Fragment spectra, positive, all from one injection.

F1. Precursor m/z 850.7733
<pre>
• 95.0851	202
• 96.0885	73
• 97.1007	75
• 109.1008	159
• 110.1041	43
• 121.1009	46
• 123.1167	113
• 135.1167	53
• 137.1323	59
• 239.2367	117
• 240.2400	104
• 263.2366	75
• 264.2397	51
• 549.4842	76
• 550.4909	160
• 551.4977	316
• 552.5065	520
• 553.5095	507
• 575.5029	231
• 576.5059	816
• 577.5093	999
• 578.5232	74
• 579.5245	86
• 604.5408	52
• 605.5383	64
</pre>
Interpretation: Composition C53H102NO6+; not identified further. The selected precursor is its M+2 isotope peak. Eluted at 1655 s.

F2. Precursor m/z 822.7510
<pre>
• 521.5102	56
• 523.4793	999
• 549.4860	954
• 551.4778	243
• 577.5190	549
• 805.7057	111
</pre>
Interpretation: Best ion formula, uncertain: C51H100NO6+. Likely class: Glycerolipids. This scan alone may not settle the call. Eluted at 1656 s.
Annotated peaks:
  577.5190 C37H69O4+
  549.4860 C35H65O4+

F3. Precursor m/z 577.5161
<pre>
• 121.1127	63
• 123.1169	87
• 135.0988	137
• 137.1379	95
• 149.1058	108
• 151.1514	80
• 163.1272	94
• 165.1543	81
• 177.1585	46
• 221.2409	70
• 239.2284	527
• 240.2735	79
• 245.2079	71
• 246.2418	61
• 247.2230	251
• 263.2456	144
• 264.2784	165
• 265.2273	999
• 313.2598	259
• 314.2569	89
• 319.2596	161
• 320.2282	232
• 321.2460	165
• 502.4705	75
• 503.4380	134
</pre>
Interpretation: Composition C37H69O4+; not identified further. This scan alone may not settle the call. Some main peaks are unassigned, so the spectrum may be mixed. Eluted at 1656 s.

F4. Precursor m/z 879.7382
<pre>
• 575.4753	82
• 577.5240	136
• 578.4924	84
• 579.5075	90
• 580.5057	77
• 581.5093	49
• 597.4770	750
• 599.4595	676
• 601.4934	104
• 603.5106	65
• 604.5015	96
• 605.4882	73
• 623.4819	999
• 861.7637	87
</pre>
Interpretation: Composition C55H100NaO6+; not identified further. This scan alone may not settle the call. Eluted at 1657 s.

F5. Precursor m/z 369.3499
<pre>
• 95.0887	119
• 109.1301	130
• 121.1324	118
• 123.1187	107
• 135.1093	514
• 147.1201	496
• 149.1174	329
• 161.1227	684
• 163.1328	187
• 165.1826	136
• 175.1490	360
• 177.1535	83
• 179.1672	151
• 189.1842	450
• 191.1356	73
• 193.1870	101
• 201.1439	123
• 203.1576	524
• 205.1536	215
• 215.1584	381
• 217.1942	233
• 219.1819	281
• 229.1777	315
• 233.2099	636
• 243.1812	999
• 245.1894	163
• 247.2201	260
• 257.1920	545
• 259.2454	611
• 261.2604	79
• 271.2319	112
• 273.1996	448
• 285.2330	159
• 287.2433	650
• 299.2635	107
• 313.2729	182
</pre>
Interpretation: Composition C27H45+; not identified further. This scan alone may not settle the call. Some main peaks are unassigned, so the spectrum may be mixed. Eluted at 1660 s.

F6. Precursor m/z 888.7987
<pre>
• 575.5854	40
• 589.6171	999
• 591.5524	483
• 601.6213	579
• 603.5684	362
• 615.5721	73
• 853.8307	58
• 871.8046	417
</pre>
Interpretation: Best ion formula, uncertain: C56H106NO6+. Eluted at 1663 s.

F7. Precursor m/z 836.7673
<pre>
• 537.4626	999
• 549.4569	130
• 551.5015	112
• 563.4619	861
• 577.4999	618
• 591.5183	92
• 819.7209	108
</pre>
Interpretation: Best ion formula, uncertain: C52H102NO6+. Some main peaks are unassigned, so the spectrum may be mixed. Eluted at 1664 s.

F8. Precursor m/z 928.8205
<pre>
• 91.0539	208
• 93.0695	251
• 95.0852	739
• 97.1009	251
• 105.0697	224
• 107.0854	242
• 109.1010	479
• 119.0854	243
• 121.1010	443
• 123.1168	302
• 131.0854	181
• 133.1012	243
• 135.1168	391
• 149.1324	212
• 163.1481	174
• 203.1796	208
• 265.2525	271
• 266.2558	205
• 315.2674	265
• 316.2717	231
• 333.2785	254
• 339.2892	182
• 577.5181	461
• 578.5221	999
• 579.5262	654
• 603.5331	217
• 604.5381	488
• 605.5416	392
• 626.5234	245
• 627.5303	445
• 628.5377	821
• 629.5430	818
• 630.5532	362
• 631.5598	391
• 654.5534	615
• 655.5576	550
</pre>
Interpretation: Composition C59H108NO6+; not identified further. The selected precursor is its M+2 isotope peak. Eluted at 1664 s.

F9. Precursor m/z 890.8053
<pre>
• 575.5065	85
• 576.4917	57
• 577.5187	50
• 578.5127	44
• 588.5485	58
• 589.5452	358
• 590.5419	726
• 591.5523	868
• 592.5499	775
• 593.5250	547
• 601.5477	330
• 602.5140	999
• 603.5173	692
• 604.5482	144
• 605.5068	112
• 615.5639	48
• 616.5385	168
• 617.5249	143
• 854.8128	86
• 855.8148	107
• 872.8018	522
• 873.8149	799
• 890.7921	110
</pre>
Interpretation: Best ion formula, uncertain: C56H106NO6+. The selected precursor is its M+2 isotope peak. Eluted at 1669 s.

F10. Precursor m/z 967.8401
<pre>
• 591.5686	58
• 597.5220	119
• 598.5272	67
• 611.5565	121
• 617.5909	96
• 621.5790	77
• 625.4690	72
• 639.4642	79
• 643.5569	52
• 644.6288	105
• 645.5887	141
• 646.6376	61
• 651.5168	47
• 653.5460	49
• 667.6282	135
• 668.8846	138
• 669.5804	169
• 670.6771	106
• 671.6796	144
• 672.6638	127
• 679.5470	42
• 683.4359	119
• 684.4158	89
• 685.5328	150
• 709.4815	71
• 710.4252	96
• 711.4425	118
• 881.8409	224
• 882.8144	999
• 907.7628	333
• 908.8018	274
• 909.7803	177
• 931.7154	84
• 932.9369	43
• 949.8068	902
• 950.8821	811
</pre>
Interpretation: Best ion formula, uncertain: C61H111N2O6+. Another ion of the same compound would help confirm this. Eluted at 1675 s.
Annotated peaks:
  949.8068 C61H107NO6+•
  909.7803 C58H103NO6+•
  908.8018 C59H106NO5+ loss of C2H5NO
  907.7628 C58H101NO6+•
  882.8144 C57H106N2O4+•
  881.8409 C58H109N2O3+ loss of C3H2O3
  672.6638 C45H86NO2+
  671.6796 C45H87N2O+
  669.5804 C44H77O4+
  653.5460 C38H73N2O6+
  621.5790 C40H77O4+
  597.5220 C40H69O3+
  591.5686 C39H75O3+

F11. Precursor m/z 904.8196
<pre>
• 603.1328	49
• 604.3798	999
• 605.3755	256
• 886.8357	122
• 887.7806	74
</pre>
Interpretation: Composition C57H108NO6+; not identified further. The selected precursor is its M+2 isotope peak. Eluted at 1678 s.

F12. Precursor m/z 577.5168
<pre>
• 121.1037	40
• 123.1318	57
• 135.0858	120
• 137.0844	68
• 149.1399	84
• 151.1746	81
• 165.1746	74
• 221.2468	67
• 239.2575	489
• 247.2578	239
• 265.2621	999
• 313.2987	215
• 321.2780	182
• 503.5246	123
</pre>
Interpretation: Composition C37H69O4+; not identified further. This scan alone may not settle the call. Some main peaks are unassigned, so the spectrum may be mixed. Eluted at 1679 s.

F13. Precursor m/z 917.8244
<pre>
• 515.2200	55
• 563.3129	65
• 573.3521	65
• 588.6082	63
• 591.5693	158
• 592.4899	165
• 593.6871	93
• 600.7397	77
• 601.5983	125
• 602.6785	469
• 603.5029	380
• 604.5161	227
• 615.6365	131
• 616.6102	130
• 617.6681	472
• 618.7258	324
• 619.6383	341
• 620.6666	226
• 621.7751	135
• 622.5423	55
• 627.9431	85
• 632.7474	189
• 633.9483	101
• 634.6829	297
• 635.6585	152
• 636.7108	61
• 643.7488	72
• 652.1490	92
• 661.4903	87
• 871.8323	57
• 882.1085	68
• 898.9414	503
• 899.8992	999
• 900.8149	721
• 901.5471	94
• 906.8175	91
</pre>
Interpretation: Best ion formula, uncertain: C57H109N2O6+. This scan alone may not settle the call. Eluted at 1679 s.

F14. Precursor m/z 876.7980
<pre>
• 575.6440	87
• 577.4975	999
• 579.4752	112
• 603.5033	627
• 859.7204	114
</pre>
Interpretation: Best ion formula, uncertain: C55H106NO6+. This scan alone may not settle the call. Some main peaks are unassigned, so the spectrum may be mixed. Eluted at 1682 s.

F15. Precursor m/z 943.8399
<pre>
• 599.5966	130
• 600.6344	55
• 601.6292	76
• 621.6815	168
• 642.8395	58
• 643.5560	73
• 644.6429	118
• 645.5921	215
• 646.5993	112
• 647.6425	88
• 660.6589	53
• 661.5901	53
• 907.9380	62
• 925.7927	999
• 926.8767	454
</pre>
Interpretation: Best ion formula, uncertain: C59H111N2O6+. Another ion of the same compound would help confirm this. Some main peaks are unassigned, so the spectrum may be mixed. Eluted at 1682 s.

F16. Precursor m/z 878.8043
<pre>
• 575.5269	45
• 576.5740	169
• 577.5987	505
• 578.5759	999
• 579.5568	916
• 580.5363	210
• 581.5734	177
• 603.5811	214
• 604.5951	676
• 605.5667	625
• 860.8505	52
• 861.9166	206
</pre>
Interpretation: Composition C55H106NO6+; not identified further. The selected precursor is its M+2 isotope peak. Eluted at 1685 s.

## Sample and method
Species: Homo sapiens
Extract: modified Folch chloroform/methanol
Material: plasma
Method: LC-MS positive mode, Orbitrap Velos, CSH column
Dataset: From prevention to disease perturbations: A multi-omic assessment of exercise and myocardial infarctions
